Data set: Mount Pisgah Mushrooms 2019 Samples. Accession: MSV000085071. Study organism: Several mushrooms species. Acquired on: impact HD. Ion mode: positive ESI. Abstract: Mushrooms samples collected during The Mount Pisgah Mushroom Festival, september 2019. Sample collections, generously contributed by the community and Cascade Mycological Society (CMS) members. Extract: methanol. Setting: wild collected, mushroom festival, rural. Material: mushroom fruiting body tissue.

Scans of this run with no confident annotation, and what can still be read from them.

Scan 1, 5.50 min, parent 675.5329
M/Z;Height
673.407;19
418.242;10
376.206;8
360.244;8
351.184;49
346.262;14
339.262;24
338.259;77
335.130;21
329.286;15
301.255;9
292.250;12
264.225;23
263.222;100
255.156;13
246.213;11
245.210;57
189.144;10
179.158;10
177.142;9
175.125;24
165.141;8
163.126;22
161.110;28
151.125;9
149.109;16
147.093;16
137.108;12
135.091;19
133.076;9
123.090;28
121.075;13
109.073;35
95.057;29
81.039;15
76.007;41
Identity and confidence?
Fragments with one fitting formula: 137.108 C8H13N2+, 135.091 C8H11N2+, 133.076 C8H9N2+.

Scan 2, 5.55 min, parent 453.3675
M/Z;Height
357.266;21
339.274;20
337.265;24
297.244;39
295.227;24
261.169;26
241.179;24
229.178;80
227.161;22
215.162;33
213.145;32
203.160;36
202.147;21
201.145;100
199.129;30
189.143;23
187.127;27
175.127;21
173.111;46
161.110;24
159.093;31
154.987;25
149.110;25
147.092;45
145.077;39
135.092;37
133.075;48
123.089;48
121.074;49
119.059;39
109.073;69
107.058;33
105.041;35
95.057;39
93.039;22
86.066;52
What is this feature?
Fragments with one fitting formula: 147.092 C9H11N2+, 135.092 C8H11N2+, 133.075 C8H9N2+.

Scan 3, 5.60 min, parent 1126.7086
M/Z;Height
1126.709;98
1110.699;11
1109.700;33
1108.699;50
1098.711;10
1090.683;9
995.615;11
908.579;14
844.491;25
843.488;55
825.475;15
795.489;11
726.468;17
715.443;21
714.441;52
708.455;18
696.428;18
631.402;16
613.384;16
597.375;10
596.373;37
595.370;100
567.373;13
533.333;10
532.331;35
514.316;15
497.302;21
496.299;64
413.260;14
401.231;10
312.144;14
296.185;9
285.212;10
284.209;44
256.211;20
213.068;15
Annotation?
Neutral losses: H2O to 1108.699, CO to 1098.711.

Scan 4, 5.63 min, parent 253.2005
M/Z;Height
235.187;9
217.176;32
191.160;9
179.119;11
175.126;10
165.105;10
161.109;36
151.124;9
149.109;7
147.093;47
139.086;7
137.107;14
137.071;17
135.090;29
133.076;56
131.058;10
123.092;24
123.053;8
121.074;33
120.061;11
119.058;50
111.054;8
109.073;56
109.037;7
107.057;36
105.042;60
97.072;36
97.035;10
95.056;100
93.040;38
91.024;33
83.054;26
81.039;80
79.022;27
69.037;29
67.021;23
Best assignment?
Fragments with one fitting formula: 137.107 C8H13N2+, 123.092 C7H11N2+.

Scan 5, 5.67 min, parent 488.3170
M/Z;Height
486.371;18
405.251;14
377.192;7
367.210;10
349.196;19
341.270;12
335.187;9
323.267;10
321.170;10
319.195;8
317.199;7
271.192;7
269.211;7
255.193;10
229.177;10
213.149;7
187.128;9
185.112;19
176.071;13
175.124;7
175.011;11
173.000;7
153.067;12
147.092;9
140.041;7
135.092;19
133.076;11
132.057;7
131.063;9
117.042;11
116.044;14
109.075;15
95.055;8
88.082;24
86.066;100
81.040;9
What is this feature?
Fragments with one fitting formula: 147.092 C9H11N2+, 133.076 C8H9N2+.

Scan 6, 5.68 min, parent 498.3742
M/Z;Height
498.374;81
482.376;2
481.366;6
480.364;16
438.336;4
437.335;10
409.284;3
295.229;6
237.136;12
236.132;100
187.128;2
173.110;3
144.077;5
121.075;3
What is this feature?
Neutral losses: H2O to 480.364. Ranked ion formulas (unconfirmed): C27H52N3O3S+ (score 0.12, explains 60%).

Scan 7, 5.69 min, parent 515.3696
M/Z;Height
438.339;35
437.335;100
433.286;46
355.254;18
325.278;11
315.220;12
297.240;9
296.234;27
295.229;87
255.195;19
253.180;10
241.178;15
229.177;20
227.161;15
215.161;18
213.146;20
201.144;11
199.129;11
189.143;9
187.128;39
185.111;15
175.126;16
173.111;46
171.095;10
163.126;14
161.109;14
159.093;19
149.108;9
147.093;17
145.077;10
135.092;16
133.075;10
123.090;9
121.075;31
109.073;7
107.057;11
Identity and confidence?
Fragments with one fitting formula: 135.092 C8H11N2+, 133.075 C8H9N2+.

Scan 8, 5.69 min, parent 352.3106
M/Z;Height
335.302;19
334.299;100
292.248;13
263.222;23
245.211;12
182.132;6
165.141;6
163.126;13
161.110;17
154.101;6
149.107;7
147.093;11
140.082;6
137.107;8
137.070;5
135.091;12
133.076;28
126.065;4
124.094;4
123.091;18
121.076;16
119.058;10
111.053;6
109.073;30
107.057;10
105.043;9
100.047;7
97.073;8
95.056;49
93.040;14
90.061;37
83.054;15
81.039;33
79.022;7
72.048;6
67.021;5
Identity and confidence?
Neutral losses: H2O to 334.299. Fragments with one fitting formula: 149.107 C9H13N2+, 140.082 C6H10N3O+, 137.107 C8H13N2+, 135.091 C8H11N2+, 133.076 C8H9N2+, 123.091 C7H11N2+, 121.076 C7H9N2+.

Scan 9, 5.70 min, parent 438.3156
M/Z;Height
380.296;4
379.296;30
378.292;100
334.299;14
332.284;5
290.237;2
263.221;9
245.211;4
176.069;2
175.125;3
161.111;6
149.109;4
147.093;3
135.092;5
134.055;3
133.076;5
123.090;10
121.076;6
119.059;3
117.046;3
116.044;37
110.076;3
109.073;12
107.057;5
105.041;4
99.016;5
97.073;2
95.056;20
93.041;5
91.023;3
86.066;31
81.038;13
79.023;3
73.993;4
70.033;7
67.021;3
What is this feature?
Fragments with one fitting formula: 135.092 C8H11N2+, 121.076 C7H9N2+.

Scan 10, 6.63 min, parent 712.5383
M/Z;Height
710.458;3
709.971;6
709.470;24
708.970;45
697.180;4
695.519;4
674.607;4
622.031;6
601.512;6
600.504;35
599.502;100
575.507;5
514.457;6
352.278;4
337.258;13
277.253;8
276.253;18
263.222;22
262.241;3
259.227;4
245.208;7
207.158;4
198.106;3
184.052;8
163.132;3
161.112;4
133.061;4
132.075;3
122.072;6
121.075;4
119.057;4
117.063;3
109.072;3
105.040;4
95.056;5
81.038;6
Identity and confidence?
Likely the lipid HexCer 34:3;O3 (C40H73NO9, [M+H]+). This scan alone may not settle the call. Confidence 0.75.
Peak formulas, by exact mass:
- 599.502 C39H67O4+
- 337.258 C17H37O6+
- 277.253 C19H33O+
- 276.253 C15H34NO3+
- 263.222 C14H31O4+
- 207.158 C10H23O4+

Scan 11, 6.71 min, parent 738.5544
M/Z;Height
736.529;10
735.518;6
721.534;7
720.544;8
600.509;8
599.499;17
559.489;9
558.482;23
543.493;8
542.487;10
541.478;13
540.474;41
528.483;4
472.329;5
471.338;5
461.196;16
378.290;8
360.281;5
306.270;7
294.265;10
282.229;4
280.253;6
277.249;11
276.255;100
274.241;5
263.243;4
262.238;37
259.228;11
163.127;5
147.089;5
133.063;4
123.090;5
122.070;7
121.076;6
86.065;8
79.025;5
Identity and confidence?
Likely formula C42H75NO9 ([M+H]+, ion C42H76NO9+).

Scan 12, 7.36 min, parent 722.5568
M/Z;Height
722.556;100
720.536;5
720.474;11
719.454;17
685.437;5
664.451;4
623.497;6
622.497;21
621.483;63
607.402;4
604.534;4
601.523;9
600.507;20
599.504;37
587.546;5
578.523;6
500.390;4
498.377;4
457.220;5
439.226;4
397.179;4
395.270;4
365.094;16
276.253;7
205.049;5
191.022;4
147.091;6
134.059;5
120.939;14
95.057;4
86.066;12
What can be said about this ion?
Tentatively the lipid HexCer 34:1;O2 (C40H77NO8, [M+Na]+). Another ion of the same compound would help confirm this. Confidence 0.54.
Peak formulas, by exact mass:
- 722.556 C40H77NNaO8+ precursor
- 500.390 C26H55NNaO6+
- 276.253 C15H34NO3+
- 205.049 C11H9O4+
- 134.059 C6H9NNaO+

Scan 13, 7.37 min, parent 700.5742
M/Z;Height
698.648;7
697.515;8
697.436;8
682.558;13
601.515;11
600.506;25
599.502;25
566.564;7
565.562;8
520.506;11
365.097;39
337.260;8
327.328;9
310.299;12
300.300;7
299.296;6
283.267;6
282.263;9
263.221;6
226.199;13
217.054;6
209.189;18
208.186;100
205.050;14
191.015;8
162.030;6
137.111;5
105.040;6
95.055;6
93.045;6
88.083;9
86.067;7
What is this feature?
Best ion formula, uncertain: C40H78NO8+.
